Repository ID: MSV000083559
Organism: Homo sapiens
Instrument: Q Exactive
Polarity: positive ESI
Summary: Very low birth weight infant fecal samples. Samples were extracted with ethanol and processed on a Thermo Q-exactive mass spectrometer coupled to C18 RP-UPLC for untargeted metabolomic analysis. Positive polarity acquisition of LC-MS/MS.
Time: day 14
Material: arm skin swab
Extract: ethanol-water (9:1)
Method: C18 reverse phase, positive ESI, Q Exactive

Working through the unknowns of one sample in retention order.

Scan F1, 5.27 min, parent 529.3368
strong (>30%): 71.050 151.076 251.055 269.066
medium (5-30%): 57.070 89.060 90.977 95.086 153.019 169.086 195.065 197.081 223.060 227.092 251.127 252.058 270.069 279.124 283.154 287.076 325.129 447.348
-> Small ions: 95.086 C7H11+, 89.060 C4H9O2+, 71.050 C4H7O+, 57.070 C4H9+. No confident formula. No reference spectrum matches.

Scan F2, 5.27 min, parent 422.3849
strong (>30%): 89.060 133.086 180.990 195.123 [C8H19O5+]
medium (5-30%): 57.070 [C4H9+] 71.086 [C5H11+] 85.101 [C6H13+] 90.977 107.070 [C4H11O3+] 151.097 [C6H15O4+] 152.995 162.980 177.112 405.359 [C23H49O5+ (loss of NH3)] 406.363
weak (<5%): 73.065 80.948 82.945 90.063 97.102 158.964 237.053
-> Tentatively 2-[2-[2-(2-pentadecoxyethoxy)ethoxy]ethoxy]ethanol, CCCCCCCCCCCCCCCOCCOCCOCCOCCO or a related isomer (C23H48O5, [M+NH4]+). Class: Organooxygen compounds.
Ranked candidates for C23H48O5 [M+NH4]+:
  2-[2-[2-(2-pentadecoxyethoxy)ethoxy]ethoxy]ethanol, CCCCCCCCCCCCCCCOCCOCCOCCOCCO, p=0.61
  something else, p=0.39

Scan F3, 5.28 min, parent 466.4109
strong (>30%): 71.086 [C5H11+] 89.060 133.086
medium (5-30%): 57.070 [C4H9+] 69.070 [C5H9+] 73.029 [C3H5O2+] 81.070 [C6H9+] 83.086 [C6H11+] 85.101 [C6H13+] 95.086 [C7H11+] 98.984 177.113 239.149 [C10H23O6+] 447.347 449.383 [C25H53O6+ (loss of NH3)]
weak (<5%): 73.065 [C4H9O+] 90.977 97.101 99.081 [C6H11O+] 109.065 109.101 117.091 [C6H13O2+]
-> Tentatively CCCCCCCCCCCCCCCOCCOCCOCCOCCOCCO or a related isomer (C25H52O6, [M+NH4]+). Class: Organooxygen compounds.
Ranked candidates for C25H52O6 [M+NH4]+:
  CCCCCCCCCCCCCCCOCCOCCOCCOCCOCCO, p=0.55
  something else, p=0.45
